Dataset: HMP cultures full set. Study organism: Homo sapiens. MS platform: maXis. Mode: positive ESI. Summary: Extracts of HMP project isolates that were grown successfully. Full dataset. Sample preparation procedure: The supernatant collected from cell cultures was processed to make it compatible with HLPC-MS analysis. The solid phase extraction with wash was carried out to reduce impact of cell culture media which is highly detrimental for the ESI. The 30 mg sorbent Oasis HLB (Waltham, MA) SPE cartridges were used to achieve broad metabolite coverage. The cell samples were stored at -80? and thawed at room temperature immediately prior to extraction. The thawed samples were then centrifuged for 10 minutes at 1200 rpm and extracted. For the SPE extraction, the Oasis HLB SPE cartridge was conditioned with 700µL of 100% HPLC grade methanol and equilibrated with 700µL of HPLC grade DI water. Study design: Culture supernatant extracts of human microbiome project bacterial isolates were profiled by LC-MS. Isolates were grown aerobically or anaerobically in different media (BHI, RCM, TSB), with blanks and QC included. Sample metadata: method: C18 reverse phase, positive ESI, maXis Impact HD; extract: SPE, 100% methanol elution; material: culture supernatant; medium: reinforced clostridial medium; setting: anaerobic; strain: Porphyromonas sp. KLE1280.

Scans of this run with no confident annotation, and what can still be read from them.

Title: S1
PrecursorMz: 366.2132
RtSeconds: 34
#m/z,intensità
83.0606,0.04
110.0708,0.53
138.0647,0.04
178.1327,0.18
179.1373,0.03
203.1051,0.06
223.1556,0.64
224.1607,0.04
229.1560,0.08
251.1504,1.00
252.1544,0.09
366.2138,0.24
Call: Tentatively CC(C)CC(N)C(=O)NC(Cc1cnc[nH]1)C(=O)N1CCCC1C(=O)O or a related isomer (C17H27N5O4, [M+H]+).
Candidates for C17H27N5O4 [M+H]+, with the chance of each: CC(C)CC(N)C(=O)NC(Cc1cnc[nH]1)C(=O)N1CCCC1C(=O)O, p=39%; CCC(C)C(N)C(=O)NC(Cc1cnc[nH]1)C(=O)N1CCCC1C(=O)O, p=17%; something else, p=44%
Assigned peaks: 366.2138 C17H28N5O4+ (precursor); 251.1504 C12H19N4O2+; 223.1556 C11H19N4O+; 203.1051 C13H15O2+; 178.1327 C10H16N3+; 138.0647 C6H8N3O+; 110.0708 C5H8N3+

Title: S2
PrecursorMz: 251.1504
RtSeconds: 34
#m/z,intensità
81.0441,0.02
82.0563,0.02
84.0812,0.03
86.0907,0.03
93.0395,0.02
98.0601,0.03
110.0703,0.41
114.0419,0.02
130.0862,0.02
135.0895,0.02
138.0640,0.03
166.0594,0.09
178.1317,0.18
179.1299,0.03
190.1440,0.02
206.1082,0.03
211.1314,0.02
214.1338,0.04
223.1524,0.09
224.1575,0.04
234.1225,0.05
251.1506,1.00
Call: Tentative composition C12H19N4O2+. May be an in-source fragment.
Assigned peaks: 251.1506 C12H19N4O2+ (precursor); 234.1225 C12H16N3O2+ (NH3 lost); 166.0594 C7H8N3O2+ (C5H11N lost); 130.0862 C6H12NO2+; 110.0703 C5H8N3+; 98.0601 C5H8NO+; 84.0812 C5H10N+; 81.0441 C4H5N2+

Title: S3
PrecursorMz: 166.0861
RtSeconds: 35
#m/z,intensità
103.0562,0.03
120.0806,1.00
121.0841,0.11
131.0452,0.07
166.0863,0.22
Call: Tentative composition C9H12NO2+. This scan alone may not settle the call.
Assigned peaks: 166.0863 C9H12NO2+ (precursor); 120.0806 C8H10N+ (CH2O2 lost)

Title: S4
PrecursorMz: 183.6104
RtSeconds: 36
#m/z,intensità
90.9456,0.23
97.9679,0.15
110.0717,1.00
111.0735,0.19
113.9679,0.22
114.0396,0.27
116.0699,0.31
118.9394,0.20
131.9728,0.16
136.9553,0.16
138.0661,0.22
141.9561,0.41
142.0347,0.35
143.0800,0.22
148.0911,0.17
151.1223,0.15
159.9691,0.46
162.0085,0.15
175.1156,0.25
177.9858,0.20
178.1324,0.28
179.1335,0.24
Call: No confident formula. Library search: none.

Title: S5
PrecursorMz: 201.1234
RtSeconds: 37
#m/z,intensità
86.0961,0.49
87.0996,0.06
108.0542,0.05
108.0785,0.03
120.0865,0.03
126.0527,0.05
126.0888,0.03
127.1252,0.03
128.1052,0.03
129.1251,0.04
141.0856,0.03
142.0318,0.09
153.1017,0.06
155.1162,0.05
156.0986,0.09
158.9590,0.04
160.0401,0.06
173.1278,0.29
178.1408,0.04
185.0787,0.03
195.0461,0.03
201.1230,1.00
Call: Likely formula C9H16N2O3 ([M+H]+, ion C9H17N2O3+).
Candidates, with the chance of each: CC(C)CC1N=C(O)C(CO)N=C1O as [M+H]+, p=14%; Serylleucine, CC(C)CC(NC(=O)C(N)CO)C(=O)O as [M+H-H2O]+, p=4%; something else, p=82%
Assigned peaks: 201.1230 C9H17N2O3+ (precursor); 173.1278 C8H17N2O2+ (CO lost); 155.1162 C8H15N2O+ (CH2O2 lost); 153.1017 C8H13N2O+ (CH4O2 lost); 86.0961 C5H12N+

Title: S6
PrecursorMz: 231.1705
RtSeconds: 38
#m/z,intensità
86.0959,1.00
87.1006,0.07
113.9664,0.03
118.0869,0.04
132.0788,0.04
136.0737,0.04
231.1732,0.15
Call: Likely formula C11H22N2O3 ([M+H]+, ion C11H23N2O3+). Class: Carboxylic acids and derivatives. This scan alone may not settle the call.
Candidates for C11H22N2O3 [M+H]+, with the chance of each: CCCCNCC(=O)NC(C(=O)O)C(C)C, p=30%; Leucylvaline, CC(C)CC(N)C(=O)NC(C(=O)O)C(C)C, p=11%; H-Ile-Val-OH, CCC(C)C(N)C(=O)NC(C(=O)O)C(C)C, p=6%; Valylleucine, CC(C)CC(NC(=O)C(N)C(C)C)C(=O)O, p=4%; something else, p=49%
Assigned peaks: 86.0959 C5H12N+

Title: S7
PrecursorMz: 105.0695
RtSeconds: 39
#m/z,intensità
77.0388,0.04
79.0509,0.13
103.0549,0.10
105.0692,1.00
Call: Ion formula C8H9+; adduct and structure open.

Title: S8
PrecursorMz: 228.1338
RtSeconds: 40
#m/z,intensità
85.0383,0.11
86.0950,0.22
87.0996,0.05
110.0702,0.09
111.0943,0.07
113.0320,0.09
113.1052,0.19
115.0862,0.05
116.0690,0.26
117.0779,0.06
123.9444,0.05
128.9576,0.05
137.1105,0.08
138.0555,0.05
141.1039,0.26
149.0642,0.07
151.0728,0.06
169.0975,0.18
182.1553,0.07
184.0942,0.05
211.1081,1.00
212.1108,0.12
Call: Ion formula C10H18N3O3+; adduct and structure open. This scan alone may not settle the call.
Candidates for C10H17N3O3 [M+H]+, with the chance of each: CC(C)CC1NC(=O)C(CC(N)=O)NC1=O, p=16%; Cordycedipeptide A, CCC(C)C1NC(=O)C(CC(N)=O)NC1=O, p=13%; something else, p=71%
Assigned peaks: 211.1081 C10H15N2O3+ (NH3 lost); 169.0975 C8H13N2O2+ (C2H5NO lost); 138.0555 C7H8NO2+ (C3H10N2O lost); 115.0862 C5H11N2O+; 110.0702 C5H8N3+; 86.0950 C5H12N+; 85.0383 C3H5N2O+

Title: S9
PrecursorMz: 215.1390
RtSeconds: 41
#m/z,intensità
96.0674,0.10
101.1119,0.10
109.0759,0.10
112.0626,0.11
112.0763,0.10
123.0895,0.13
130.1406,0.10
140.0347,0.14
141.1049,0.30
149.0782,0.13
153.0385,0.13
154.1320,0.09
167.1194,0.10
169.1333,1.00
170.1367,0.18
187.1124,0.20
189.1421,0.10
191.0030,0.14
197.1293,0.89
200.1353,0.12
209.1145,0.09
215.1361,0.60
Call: Precursor loses CH2O2 to 169.1333. Formula candidates: C10H19N2O3+, score 0.85. The first would be C10H18N2O3 as [M+H]+. Under C10H19N2O3+: fragments: 197.1293 C10H17N2O2+, 169.1333 C9H17N2O+, 112.0763 C6H10NO+, 109.0759 C6H9N2+. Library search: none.

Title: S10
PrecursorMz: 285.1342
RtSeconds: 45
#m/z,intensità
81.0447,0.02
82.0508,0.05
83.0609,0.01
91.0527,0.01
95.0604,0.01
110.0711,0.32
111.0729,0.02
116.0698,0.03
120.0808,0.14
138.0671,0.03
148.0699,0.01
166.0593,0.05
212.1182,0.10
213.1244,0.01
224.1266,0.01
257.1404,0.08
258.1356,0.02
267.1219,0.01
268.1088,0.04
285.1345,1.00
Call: Tentatively CYCLO(-HIS-PHE), O=C1NC(Cc2cnc[nH]2)C(=O)NC1Cc1ccccc1 or a related isomer (C15H16N4O2, [M+H]+).
Candidates, with the chance of each: CYCLO(-HIS-PHE), O=C1NC(Cc2cnc[nH]2)C(=O)NC1Cc1ccccc1 as [M+H]+, p=69%; Phe-his, NC(Cc1ccccc1)C(=O)NC(Cc1cnc[nH]1)C(=O)O as [M+H-H2O]+, p=9%; something else, p=22%
Assigned peaks: 285.1345 C15H17N4O2+ (precursor); 268.1088 C15H14N3O2+ (NH3 lost); 257.1404 C14H17N4O+ (CO lost); 212.1182 C13H14N3+ (C2H3NO2 lost); 120.0808 C8H10N+; 116.0698 C5H10NO2+; 110.0711 C5H8N3+; 81.0447 C4H5N2+

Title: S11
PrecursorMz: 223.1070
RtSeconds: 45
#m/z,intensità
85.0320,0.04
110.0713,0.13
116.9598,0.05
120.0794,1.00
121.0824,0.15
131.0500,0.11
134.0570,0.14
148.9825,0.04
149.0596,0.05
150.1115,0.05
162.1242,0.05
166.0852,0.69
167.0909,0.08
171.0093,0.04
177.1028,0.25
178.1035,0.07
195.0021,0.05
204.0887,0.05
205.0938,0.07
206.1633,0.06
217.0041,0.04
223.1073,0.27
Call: Likely Glycyl-phenylalanine, NCC(=O)NC(Cc1ccccc1)C(=O)O or a close isomer (C11H14N2O3, [M+H]+).
Candidates for C11H14N2O3 [M+H]+, with the chance of each: Glycyl-phenylalanine, NCC(=O)NC(Cc1ccccc1)C(=O)O, p=88%; something else, p=12%
Assigned peaks: 223.1073 C11H15N2O3+ (precursor); 177.1028 C10H13N2O+ (CH2O2 lost); 166.0852 C9H12NO2+ (C2H3NO lost); 149.0596 C9H9O2+ (C2H6N2O lost); 131.0500 C9H7O+ (C2H8N2O2 lost); 120.0794 C8H10N+

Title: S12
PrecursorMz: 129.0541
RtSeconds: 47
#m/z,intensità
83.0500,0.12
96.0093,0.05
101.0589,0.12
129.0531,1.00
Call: Likely formula C6H8O3 ([M+H]+, ion C6H9O3+).
Candidates for C6H8O3 [M+H]+, with the chance of each: Sotolon, CC1=C(O)C(=O)OC1C, p=35%; 3-ethyl-1,4-dioxin-2-one, CCC1OC=COC1=O, p=11%; 5-ethenyl-1,4-dioxan-2-one, C=CC1COC(=O)CO1, p=4%; something else, p=50%
Assigned peaks: 129.0531 C6H9O3+ (precursor); 101.0589 C5H9O2+ (CO lost); 83.0500 C5H7O+ (CH2O2 lost)

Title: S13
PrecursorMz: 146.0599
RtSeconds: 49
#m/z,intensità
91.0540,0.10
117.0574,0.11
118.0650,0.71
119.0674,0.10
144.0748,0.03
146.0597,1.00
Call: Ion formula C9H8NO+; adduct and structure open. This scan alone may not settle the call.
Assigned peaks: 146.0597 C9H8NO+ (precursor); 118.0650 C8H8N+ (CO lost); 117.0574 C8H7N+•; 91.0540 C7H7+ (C2HNO lost)

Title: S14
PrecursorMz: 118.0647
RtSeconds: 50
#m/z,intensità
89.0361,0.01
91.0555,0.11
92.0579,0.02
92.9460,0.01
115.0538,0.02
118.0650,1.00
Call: Ion formula C8H8N+; adduct and structure open. This scan alone may not settle the call.

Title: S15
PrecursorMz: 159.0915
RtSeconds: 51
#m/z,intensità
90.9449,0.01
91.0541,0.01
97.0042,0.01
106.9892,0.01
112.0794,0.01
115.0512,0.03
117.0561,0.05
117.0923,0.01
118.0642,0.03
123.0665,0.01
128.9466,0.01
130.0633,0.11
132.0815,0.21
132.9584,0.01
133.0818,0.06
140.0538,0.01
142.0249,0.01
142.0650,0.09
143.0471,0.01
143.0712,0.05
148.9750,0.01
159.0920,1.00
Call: Likely formula C10H10N2 ([M+H]+, ion C10H11N2+). Class: Indoles and derivatives. This scan alone may not settle the call.
Candidates for C10H10N2 [M+H]+, with the chance of each: 1,2,3,4-tetrahydropyrrolo[2,3-b]indole, c1ccc2c3c([nH]c2c1)NCC3, p=35%; 3-(aziridin-2-yl)-1H-indole, c1ccc2c(C3CN3)c[nH]c2c1, p=9%; 2-(1H-indol-3-yl)ethanimine, N=CCc1c[nH]c2ccccc12, p=6%; something else, p=50%
Assigned peaks: 159.0920 C10H11N2+ (precursor); 142.0650 C10H8N+ (NH3 lost); 132.0815 C9H10N+ (HCN lost); 118.0642 C8H8N+ (C2H3N lost); 117.0561 C8H7N+•; 91.0541 C7H7+ (C3H4N2 lost)

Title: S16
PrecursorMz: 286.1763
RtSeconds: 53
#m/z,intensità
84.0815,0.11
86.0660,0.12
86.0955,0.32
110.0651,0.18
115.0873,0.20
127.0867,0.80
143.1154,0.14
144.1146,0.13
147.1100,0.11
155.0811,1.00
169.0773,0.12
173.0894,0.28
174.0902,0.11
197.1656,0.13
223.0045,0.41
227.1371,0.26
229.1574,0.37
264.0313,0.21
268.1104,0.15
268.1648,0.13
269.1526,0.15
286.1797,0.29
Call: Likely formula C13H23N3O4 ([M+H]+, ion C13H24N3O4+).
Candidates for C13H23N3O4 [M+H]+, with the chance of each: Gly-Pro-Leu, CC(C)CC(NC(=O)C1CCCN1C(=O)CN)C(=O)O, p=12%; something else, p=88%
Assigned peaks: 268.1648 C13H22N3O3+ (H2O lost); 227.1371 C11H19N2O3+ (C2H5NO lost); 197.1656 C11H21N2O+ (C2H3NO3 lost); 155.0811 C7H11N2O2+; 127.0867 C6H11N2O+; 115.0873 C5H11N2O+; 86.0955 C5H12N+; 84.0815 C5H10N+

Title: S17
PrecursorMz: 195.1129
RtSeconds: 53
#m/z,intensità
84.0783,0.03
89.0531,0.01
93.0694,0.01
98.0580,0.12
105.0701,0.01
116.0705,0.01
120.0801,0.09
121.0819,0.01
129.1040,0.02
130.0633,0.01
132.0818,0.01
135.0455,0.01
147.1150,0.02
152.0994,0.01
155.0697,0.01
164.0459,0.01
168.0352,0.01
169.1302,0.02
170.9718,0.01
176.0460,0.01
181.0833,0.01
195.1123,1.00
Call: Tentative composition C10H15N2O2+.

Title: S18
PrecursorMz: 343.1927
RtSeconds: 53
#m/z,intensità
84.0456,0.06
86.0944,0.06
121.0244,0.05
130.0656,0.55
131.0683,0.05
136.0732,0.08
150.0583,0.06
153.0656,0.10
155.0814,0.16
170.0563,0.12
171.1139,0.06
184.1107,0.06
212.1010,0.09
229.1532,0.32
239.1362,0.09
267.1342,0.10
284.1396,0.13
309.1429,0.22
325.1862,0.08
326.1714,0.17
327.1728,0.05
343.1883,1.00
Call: Small ions: 130.0656 C9H8N+. No confident formula. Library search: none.

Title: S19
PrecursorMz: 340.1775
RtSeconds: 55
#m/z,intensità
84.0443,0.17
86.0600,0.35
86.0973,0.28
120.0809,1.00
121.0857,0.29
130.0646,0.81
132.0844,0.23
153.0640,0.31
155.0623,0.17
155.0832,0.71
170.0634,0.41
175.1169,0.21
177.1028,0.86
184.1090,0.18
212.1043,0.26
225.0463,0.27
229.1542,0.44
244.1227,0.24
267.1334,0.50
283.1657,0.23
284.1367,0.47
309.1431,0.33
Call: [M+H]+ of C18H21N5O2; best candidate, uncertain: Alogliptin, Cn1c(=O)cc(N2CCCC(N)C2)n(Cc2ccccc2C#N)c1=O. This scan alone may not settle the call.
Candidates for C18H21N5O2 [M+H]+, with the chance of each: Alogliptin, Cn1c(=O)cc(N2CCCC(N)C2)n(Cc2ccccc2C#N)c1=O, p=54%; something else, p=46%
Assigned peaks: 284.1367 C16H18N3O2+ (C2H4N2 lost); 283.1657 C17H21N3O+•; 212.1043 C12H12N4+•; 177.1028 C10H13N2O+; 153.0640 C5H7N5O+•; 130.0646 C9H8N+; 120.0809 C8H10N+; 86.0973 C5H12N+; 86.0600 C4H8NO+; 84.0443 C4H6NO+

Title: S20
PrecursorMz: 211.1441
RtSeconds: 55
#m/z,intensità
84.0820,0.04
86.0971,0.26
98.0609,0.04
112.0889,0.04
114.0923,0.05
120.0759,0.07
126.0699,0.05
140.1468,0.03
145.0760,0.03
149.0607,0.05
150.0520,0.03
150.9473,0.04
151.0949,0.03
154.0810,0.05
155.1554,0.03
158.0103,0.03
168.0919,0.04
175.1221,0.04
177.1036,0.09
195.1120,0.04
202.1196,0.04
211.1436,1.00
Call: Likely formula C11H18N2O2 ([M+H]+, ion C11H19N2O2+).

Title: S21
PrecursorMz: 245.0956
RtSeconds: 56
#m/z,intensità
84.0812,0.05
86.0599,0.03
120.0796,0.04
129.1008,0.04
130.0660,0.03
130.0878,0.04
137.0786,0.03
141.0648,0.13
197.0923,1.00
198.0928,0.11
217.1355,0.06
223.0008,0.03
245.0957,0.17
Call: Tentatively CSCCC1NC(=O)C2CC(O)CN2C1=O or a related isomer (C10H16N2O3S, [M+H]+). Class: Carboxylic acids and derivatives.
Candidates for C10H16N2O3S [M+H]+, with the chance of each: CSCCC1NC(=O)C2CC(O)CN2C1=O, p=58%; something else, p=42%
Assigned peaks: 245.0957 C10H17N2O3S+ (precursor); 197.0923 C9H13N2O3+ (CH4S lost); 141.0648 C6H9N2O2+; 84.0812 C5H10N+

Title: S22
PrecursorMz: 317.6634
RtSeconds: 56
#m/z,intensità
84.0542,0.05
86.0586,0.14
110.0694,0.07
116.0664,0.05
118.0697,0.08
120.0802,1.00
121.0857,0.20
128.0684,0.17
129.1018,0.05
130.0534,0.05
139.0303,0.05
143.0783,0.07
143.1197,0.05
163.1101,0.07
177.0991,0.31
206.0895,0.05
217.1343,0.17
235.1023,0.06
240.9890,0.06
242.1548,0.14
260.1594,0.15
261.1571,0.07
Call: Small ions: 86.0586 C4H8NO+, 84.0542 C3H6N3+. No confident formula. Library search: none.
